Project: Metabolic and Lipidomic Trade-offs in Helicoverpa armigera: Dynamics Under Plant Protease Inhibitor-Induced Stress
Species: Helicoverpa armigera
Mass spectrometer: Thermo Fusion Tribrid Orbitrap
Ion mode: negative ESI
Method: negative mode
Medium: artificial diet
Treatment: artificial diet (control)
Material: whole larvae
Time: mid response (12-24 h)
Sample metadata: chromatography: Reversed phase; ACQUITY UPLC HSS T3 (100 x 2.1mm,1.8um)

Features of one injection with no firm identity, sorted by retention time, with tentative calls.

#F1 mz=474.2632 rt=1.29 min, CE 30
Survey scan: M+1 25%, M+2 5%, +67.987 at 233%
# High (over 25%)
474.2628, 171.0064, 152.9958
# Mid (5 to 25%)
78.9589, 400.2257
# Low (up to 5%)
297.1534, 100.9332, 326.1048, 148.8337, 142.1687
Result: Best ion formula, uncertain: C23H41NO7P-. Likely class: Glycerophospholipids. Confidence 0.78.
Assigned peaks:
474.2628 = C23H41NO7P- precursor
400.2257 = C20H35NO5P- (loss of C3H6O2)
171.0064 = C3H8O6P-
152.9958 = C3H6O5P-
78.9589 = O3P-

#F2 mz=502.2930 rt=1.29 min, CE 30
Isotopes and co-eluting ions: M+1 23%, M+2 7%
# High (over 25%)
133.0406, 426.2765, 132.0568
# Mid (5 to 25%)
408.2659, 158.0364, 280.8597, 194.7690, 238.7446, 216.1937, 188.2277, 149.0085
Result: Tentatively Axelopran, NC(=O)c1cccc(C2CC3CCC(C2)N3CCN(CC2CCCCC2)C(=O)C(O)CO)c1 (C26H39N3O4, [M+HCOO]-). Confidence 0.52.
Assigned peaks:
426.2765 = C25H36N3O3- (loss of C2H4O3)
408.2659 = C25H34N3O2- (loss of C2H6O4)
149.0085 = C4H5O6-
133.0406 = C7H5N2O-
132.0568 = C7H6N3-
Possible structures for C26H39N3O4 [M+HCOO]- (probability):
Axelopran, NC(=O)c1cccc(C2CC3CCC(C2)N3CCN(CC2CCCCC2)C(=O)C(O)CO)c1: 0.52
other: 0.48

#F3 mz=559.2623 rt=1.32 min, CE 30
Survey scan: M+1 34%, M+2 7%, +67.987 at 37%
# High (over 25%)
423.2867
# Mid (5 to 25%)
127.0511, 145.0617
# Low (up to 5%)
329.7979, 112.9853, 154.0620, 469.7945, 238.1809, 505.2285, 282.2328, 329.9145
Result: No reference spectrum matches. Formula candidates: C24H39N4O11-, score 0.20.

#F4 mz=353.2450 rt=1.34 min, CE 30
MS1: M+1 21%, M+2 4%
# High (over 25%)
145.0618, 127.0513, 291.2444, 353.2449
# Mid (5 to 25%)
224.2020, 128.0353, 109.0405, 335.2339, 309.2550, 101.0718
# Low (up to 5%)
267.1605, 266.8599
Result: Tentatively the lipid FA 14:1 amide of glutamine (C19H34N2O4, [M-H]-). Confidence 0.64.
Assigned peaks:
353.2449 = C19H33N2O4- precursor
335.2339 = C19H31N2O3- (loss of H2O)
309.2550 = C18H33N2O2- (loss of CO2)
291.2444 = C18H31N2O- (loss of CH2O3)
224.2020 = C14H26NO-
145.0618 = C5H9N2O3-
128.0353 = C5H6NO3-
127.0513 = C5H7N2O2-
109.0405 = C5H5N2O-
101.0718 = C4H9N2O-

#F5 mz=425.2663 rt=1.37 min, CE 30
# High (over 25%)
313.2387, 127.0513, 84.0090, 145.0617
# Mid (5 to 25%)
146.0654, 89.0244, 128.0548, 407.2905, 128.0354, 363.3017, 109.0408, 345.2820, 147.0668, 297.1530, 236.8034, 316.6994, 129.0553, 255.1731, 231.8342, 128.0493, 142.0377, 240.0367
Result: Best ion formula, uncertain: C22H37N2O6-. Confidence 0.51. The spectrum may be mixed.
Assigned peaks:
313.2387 = C18H33O4-
145.0617 = C5H9N2O3-
128.0354 = C5H6NO3-
127.0513 = C5H7N2O2-
109.0408 = C5H5N2O-
89.0244 = C3H5O3-
84.0090 = C3H2NO2-

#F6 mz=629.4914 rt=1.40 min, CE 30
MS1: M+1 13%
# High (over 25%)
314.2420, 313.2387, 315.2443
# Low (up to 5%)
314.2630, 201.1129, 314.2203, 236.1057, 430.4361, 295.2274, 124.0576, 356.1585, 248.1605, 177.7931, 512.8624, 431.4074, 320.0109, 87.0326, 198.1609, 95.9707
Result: Best ion formula, uncertain: C36H67O8-. What was isolated is the M+2 isotope of that ion.

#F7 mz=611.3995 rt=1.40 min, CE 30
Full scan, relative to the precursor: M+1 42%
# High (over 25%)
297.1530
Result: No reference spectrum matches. Formula candidates: C36H56N2O4P-, score 0.14.

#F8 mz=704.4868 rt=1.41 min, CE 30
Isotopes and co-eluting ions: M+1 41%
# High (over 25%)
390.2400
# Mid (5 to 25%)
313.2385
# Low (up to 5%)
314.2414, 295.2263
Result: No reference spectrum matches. Formula candidates: C39H66N3O8-, score 0.42.

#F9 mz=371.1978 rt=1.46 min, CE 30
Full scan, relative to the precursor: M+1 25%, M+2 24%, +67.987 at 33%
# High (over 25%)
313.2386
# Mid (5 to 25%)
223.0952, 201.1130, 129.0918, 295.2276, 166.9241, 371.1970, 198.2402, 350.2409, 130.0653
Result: Best ion formula, uncertain: C18H33ClNaO4-. Another ion of the same compound would help confirm this. Confidence 0.74.
Assigned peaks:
371.1970 = C18H33ClNaO4- precursor
313.2386 = C18H33O4- (loss of ClNa)
295.2276 = C18H31O3- (loss of H2ClNaO)
223.0952 = C10H16NaO4-
201.1130 = C10H17O4-
129.0918 = C7H13O2-

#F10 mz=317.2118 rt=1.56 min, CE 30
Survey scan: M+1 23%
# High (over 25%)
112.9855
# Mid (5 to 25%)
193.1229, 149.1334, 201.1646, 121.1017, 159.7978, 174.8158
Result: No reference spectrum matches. No confident formula.

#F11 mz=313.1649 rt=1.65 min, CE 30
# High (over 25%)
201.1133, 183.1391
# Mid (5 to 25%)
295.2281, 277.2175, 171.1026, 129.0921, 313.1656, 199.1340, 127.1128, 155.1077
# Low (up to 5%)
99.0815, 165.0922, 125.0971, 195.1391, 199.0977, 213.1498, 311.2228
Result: Best ion formula, uncertain: C16H25O6-. Confidence 0.65. The spectrum may be mixed.
Assigned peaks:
313.1656 = C16H25O6- precursor
201.1133 = C10H17O4-
199.1340 = C11H19O3-
199.0977 = C10H15O4-
195.1391 = C12H19O2-
183.1391 = C11H19O2-
171.1026 = C9H15O3-
165.0922 = C10H13O2-
155.1077 = C9H15O2-
129.0921 = C7H13O2-
127.1128 = C8H15O-
125.0971 = C8H13O-
99.0815 = C6H11O-

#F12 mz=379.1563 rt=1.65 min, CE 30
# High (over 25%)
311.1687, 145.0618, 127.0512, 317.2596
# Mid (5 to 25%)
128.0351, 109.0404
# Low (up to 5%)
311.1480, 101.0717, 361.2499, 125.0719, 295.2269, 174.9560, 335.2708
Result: Best ion formula, uncertain: C18H28NaO5S-. Another ion of the same compound would help confirm this. Some main peaks are unassigned, so the spectrum may be mixed. The spectrum may be mixed.

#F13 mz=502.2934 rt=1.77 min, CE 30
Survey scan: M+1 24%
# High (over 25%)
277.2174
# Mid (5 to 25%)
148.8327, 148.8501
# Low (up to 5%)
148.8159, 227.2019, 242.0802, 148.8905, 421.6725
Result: Best ion formula, uncertain: C25H45NO7P-. This scan alone may not settle the call. Confidence 0.74.
Assigned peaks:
277.2174 = C18H29O2-
Possible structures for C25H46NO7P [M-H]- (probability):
CCC=CCC=CCC=CCCCCCCCC(=O)OCC(O)COP(=O)(O)OCCN(C)C: 0.13
other: 0.87

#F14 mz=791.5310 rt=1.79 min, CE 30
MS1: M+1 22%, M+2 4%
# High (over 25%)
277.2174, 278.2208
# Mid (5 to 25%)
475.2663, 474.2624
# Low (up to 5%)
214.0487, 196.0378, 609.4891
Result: Best ion formula, uncertain: C41H77NO11P-. What was isolated is the M+1 isotope of that ion. Confidence 0.73.

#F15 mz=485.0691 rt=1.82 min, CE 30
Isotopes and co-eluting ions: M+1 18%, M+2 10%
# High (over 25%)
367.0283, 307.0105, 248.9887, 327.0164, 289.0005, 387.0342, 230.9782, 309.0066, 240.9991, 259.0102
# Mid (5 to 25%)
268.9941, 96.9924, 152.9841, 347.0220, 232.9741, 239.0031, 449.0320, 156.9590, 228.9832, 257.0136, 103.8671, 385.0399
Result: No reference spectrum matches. Formula candidates: C19H21N2O9S2-, score 0.21.

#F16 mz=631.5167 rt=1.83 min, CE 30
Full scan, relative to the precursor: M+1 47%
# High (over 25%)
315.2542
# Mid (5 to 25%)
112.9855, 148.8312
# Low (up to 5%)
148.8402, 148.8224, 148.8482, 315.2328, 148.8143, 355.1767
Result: Best ion formula, uncertain: C36H71O8-. This scan alone may not settle the call. Confidence 0.79.
Assigned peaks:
315.2542 = C18H35O4-

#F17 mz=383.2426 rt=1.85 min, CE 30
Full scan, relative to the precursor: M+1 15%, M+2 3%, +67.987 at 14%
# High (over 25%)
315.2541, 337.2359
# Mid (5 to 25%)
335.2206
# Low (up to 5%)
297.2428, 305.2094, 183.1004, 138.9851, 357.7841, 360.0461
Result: Best ion formula, uncertain: C19H36NaO6-. Another ion of the same compound would help confirm this. Confidence 0.90.
Assigned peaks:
337.2359 = C18H34NaO4- (loss of CH2O2)
335.2206 = C18H32NaO4- (loss of CH4O2)
315.2541 = C18H35O4- (loss of CHNaO2)

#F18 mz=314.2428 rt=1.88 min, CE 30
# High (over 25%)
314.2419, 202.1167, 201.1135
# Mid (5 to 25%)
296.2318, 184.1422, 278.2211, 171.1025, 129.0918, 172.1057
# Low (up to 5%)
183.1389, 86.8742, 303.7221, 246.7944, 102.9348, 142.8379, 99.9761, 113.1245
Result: Best ion formula, uncertain: C18H33O4-. What was isolated is the M+1 isotope of that ion.

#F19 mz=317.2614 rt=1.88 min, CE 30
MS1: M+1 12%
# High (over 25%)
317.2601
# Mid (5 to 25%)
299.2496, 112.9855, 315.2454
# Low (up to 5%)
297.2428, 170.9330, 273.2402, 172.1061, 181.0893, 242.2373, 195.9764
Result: Best ion formula, uncertain: C18H35O4-. What was isolated is the M+2 isotope of that ion.

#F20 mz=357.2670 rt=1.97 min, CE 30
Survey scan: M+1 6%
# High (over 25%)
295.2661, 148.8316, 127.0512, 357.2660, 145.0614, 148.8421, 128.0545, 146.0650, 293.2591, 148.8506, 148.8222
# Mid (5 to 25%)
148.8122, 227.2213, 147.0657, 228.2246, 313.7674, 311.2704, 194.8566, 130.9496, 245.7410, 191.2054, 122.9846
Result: Best ion formula, uncertain: C19H35N2O4-. What was isolated is the M+2 isotope of that ion.

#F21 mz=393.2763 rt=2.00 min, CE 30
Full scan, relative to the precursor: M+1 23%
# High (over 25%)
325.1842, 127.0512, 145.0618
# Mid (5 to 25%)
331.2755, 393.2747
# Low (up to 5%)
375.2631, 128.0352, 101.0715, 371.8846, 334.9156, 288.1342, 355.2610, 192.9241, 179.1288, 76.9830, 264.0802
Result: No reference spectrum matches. No confident formula.

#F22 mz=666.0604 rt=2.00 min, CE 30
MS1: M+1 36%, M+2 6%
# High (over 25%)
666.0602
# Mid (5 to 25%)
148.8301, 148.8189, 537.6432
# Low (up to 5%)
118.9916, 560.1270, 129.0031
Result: Reads as inorganic or metal-containing ion. Confidence 0.65.
